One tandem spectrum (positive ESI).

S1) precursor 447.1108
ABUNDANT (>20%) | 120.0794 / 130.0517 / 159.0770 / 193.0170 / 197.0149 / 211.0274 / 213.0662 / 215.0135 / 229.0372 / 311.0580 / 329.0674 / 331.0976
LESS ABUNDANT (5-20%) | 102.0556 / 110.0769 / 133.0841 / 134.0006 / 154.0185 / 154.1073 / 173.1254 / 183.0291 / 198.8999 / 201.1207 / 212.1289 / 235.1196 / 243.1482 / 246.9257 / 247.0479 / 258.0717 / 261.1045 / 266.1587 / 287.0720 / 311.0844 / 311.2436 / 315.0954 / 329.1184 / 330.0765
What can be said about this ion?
By mass alone: 102.0556 C4H8NO2+. RT = 3.2 min

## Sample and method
Organism listed for the study: Pseudomonas aeruginosa group
Instrument: maXis
Sample metadata: material: sputum culture in artificial CF medium; setting: pH 7.5; health: cystic fibrosis
Data set: WinCF pH Experiments
Accession: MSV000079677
